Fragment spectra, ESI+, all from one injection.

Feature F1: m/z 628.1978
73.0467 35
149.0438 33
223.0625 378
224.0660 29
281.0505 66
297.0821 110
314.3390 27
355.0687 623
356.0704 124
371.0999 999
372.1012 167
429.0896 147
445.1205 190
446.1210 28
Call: Reads as siloxane background ion. (p = 0.95). Elutes at 268 s.

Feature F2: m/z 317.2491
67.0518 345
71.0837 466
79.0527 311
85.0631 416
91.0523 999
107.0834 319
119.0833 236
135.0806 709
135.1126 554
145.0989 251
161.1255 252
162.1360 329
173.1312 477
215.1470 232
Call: Tentative composition C21H33O2+. Much of the strong signal is not assigned to this ion. Elutes at 271 s.

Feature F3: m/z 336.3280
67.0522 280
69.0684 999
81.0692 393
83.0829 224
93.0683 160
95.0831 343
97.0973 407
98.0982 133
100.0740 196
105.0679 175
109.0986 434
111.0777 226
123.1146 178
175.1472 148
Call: Tentative composition C22H42NO+. Much of the strong signal is not assigned to this ion. Elutes at 295 s.

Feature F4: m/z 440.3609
89.0604 999 C4H9O2+
133.0869 331
224.0905 105
283.1706 280
367.1776 131
423.2543 114
Call: Ion C22H50NO7+, likely [M+NH4]+ of C22H46O7; structure open. Likely class: Organooxygen compounds. A better scan would help confirm this. (p = 0.90). Elutes at 300 s.
Structure candidates for C22H46O7 [M+NH4]+, most likely first: CCCCCCCCCCOCCOCCOCCOCCOCCOCCO (0.44); other (0.56)

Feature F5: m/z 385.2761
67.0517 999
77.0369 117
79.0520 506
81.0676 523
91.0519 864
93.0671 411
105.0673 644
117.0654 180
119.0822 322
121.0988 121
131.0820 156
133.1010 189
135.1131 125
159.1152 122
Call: Tentative composition C25H37O3+. A better scan would help confirm this. Much of the strong signal is not assigned to this ion. Elutes at 302 s.

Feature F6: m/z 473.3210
305.1296 196 C17H22O3P+
361.1924 999 C21H30O3P+
362.1955 84
417.2543 162 C25H38O3P+
Call: Ion C29H46O3P+, likely [M+H]+ of C29H45O3P; structure open. Likely class: Benzene and substituted derivatives. (p = 0.76). Elutes at 305 s.
Structure candidates for C29H45O3P [M+H]+, most likely first: bis(2,4-ditert-butylphenyl) methyl phosphite, COP(Oc1ccc(C(C)(C)C)cc1C(C)(C)C)Oc1ccc(C(C)(C)C)cc1C(C)(C)C (0.30); CC(C)(C)c1ccc(OP(C)(=O)Oc2ccc(C(C)(C)C)cc2C(C)(C)C)c(C(C)(C)C)c1 (0.16); other (0.54)

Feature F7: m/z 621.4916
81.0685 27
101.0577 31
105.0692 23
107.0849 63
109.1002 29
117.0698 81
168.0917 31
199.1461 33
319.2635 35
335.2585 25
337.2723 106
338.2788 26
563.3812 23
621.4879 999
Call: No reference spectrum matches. No confident formula. Small ions: 117.0698 C9H9+, 107.0849 C8H11+, 105.0692 C8H9+. Elutes at 308 s.

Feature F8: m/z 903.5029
243.1624 24
283.0170 131
604.5410 23
621.4803 23
643.4647 124 C34H69NaO7P+
719.4474 22
762.4524 19
903.4985 999 precursor
Call: Tentative composition C47H77NaO13P+. (p = 0.74). Elutes at 309 s.

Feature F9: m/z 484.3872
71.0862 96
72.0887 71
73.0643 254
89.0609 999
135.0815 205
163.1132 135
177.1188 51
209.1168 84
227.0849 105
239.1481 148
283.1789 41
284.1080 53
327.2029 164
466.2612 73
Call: Composition C24H54NO8+; not identified further. A better scan would help confirm this. Elutes at 310 s.

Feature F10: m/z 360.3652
91.0532 966 C7H7+
268.2985 661 C18H38N+
269.3026 49
360.3611 999 precursor
Call: Tentatively Cetalkonium, CCCCCCCCCCCCCCCC[N+](C)(C)Cc1ccccc1 or a related isomer (C25H46N, [M]+). Likely class: Benzene and substituted derivatives. A better scan would help confirm this. (p = 0.63). Elutes at 315 s.
Structure candidates for C25H46N [M]+, most likely first: Cetalkonium, CCCCCCCCCCCCCCCC[N+](C)(C)Cc1ccccc1 (0.63); other (0.37)

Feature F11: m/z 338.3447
67.0541 76 C5H7+
69.0701 999 C5H9+
71.0854 332 C5H11+
81.0702 158 C6H9+
83.0854 405 C6H11+
95.0847 435 C7H11+
97.1026 406
100.0752 179 C5H10NO+
109.1014 217 C8H13+
111.1166 205 C8H15+
114.0929 134
121.1010 168 C9H13+
125.0967 117 C8H13O+
149.1326 137 C11H17+
Call: Ion C22H44NO+, likely [M+H]+ of C22H43NO; structure open. A better scan would help confirm this. (p = 0.91). Elutes at 316 s.

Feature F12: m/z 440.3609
69.0350 186
69.0679 195
71.0863 230 C5H11+
85.1003 328 C6H13+
89.0601 999 C4H9O2+
108.0711 181
121.1008 396 C9H13+
133.0844 176
151.0963 276 C6H15O4+
195.1217 265 C8H19O5+
239.1482 211 C10H23O6+
251.1597 96
283.2618 152
315.1585 328
Call: Tentatively CCCCCCCCCCOCCOCCOCCOCCOCCOCCO or a related isomer (C22H46O7, [M+NH4]+). (p = 0.59). Elutes at 317 s.
Structure candidates for C22H46O7 [M+NH4]+, most likely first: CCCCCCCCCCOCCOCCOCCOCCOCCOCCO (0.59); other (0.41)

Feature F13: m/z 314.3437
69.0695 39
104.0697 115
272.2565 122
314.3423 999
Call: Composition C20H44NO+; not identified further. A better scan would help confirm this. Elutes at 321 s.

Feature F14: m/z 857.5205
79.0533 34
109.1000 23
199.1464 23
201.1648 25
267.2098 50 C20H27+
285.2229 26
313.2742 200
341.2516 23
359.2577 31
597.4869 999 C39H65O4+
598.4914 181
857.5162 149 precursor
Call: Tentatively the lipid PI 36:5 (C45H77O13P, [M+H]+). (p = 0.65). Elutes at 323 s.

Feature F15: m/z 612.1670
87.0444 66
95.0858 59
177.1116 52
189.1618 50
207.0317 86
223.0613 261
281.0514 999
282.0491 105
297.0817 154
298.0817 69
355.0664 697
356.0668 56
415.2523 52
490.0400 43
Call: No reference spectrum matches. No confident formula. Small ions: 95.0858 C7H11+, 87.0444 C4H7O2+. Elutes at 325 s.

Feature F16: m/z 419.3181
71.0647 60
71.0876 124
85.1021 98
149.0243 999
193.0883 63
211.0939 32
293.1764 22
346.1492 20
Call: Composition C26H43O4+; not identified further. A better scan would help confirm this. Elutes at 331 s.

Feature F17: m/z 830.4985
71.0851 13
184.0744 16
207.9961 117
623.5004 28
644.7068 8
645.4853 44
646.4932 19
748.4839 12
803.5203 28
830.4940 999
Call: Composition C44H74NNaO10P+; not identified further. Elutes at 333 s.

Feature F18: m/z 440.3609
89.0596 242 C4H9O2+
133.0848 999 C6H13O3+
173.1533 153 C10H21O2+
177.1101 190
185.1930 50
203.1051 183
266.1384 147
283.1753 938 C12H27O7+
284.1740 128
353.1544 215
423.3264 611
440.3643 66
Call: Ion C22H50NO7+, likely [M+NH4]+ of C22H46O7; structure open. A better scan would help confirm this. (p = 0.90). Elutes at 334 s.
Structure candidates for C22H46O7 [M+NH4]+, most likely first: CCCCCCCCCCOCCOCCOCCOCCOCCOCCO (0.44); other (0.56)

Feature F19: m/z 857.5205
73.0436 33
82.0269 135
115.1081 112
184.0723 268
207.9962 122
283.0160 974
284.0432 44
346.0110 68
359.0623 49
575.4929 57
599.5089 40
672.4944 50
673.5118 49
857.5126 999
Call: Tentative composition C43H79NaO13P+. A better scan would help confirm this. Elutes at 339 s.

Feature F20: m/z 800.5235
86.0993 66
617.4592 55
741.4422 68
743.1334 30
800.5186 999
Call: Ion C44H76NNaO8P+, likely [M+Na]+ of C44H76NO8P; structure open. Elutes at 341 s.

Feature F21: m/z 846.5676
60.0810 21
86.0984 53
104.1059 59 C5H14NO+
184.0733 999 C5H15NO4P+
185.0755 69
207.9966 56
578.4762 20
788.5054 22
846.5641 535 precursor
Call: Probably PC 40:8;O, C48H80NO9P, as [M+H]+. (p = 0.70). Elutes at 345 s.

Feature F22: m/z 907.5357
114.0643 11
283.0211 73
395.3188 13
616.5405 7
630.5320 10
641.2861 12
647.5018 112
648.5117 7
826.5344 12 C45H79O11P+•
907.5300 999 precursor
Call: Ion C47H81NaO13P+, likely [M+Na]+ of C47H81O13P; structure open. Likely class: Glycerophospholipids. (p = 0.80). Elutes at 347 s.

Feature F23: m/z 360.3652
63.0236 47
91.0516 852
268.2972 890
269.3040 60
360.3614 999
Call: Composition C25H46N+; not identified further. A better scan would help confirm this. Elutes at 350 s.

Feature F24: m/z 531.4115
69.0697 48 C5H9+
71.0855 252 C5H11+
72.0886 25
73.0282 404 C3H5O2+
83.0847 23
85.1013 226 C6H13+
89.0254 35
99.1175 25
105.0008 999 C3H5O2S+
111.1193 45
159.0105 21
273.1902 26
Call: [M+H]+ of C30H58O5S; probably CCCCCCCCCCCCOC(=O)CCSCCC(=O)OCCCCCCC(O)CCCCC or a near isomer. Likely class: Carboxylic acids and derivatives. (p = 0.84). Elutes at 357 s.
Structure candidates for C30H58O5S [M+H]+, most likely first: Didodecyl 3,3'-sulphinylbispropionate, CCCCCCCCCCCCOC(=O)CC[S+]([O-])CCC(=O)OCCCCCCCCCCCC (0.30); CCCCCCCCCCCCOC(=O)CCSCCC(=O)OCCCCCCC(O)CCCCC (0.05); CCCCCCCCCCCCOC(=O)CCSCC(O)C(=O)OCCCCCCCCCCCC (0.04); CC(C)CCCCCCCCCOC(=O)CC[S+]([O-])CCC(=O)OCCCCCCCCCC(C)C (in silico) (0.03); CCCCCCCCCCCCOC(=O)CCSCCC(=O)OCCCCCCCCCCCCO (in silico) (0.03); other (0.55)

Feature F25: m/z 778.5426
86.0947 160
121.1001 46 C9H13+
146.9805 199
184.0730 458 C5H15NO4P+
185.0748 49
355.0657 33
573.4818 112
593.5411 29
595.4692 228
596.4767 108
635.5017 26
719.4619 313 C41H68O8P+
720.4651 49
778.5369 999 precursor
Call: Probably PC 36:6, C44H76NO8P, as [M+H]+. (p = 0.86). Elutes at 360 s.

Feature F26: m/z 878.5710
146.9801 30
695.4979 134
819.4911 85 C47H73NaO8P+
878.5665 999 precursor
Call: Tentative composition C50H82NNaO8P+. Likely class: Glycerophospholipids. (p = 0.80). Elutes at 362 s.

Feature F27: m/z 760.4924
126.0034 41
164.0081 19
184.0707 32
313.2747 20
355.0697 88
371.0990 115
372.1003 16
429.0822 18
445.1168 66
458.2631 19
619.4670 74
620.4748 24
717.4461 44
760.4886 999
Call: Composition C41H72NNaO8P+; not identified further. Elutes at 366 s.

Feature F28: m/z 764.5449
87.1026 22
135.1179 27
184.0738 55 C5H15NO4P+
339.2885 37
623.5034 999 C37H70NO4P+•
624.5067 146
Call: Tentatively the lipid PS 34:0 (C40H78NO10P, [M+H]+). (p = 0.50). Elutes at 367 s.

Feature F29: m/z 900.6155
86.0950 11
124.9986 12
184.0733 306 C5H15NO4P+
590.3858 9
900.6115 999 precursor
Call: Tentative composition C52H87NO9P+. (p = 0.71). Elutes at 372 s.

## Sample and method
MS platform: 6560 Q-TOF LC/MS
Study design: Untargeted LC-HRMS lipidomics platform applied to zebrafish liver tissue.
Run type: pooled QC
Project: Lipidomics of zebrafish liver tissues
Keywords: lipidomics
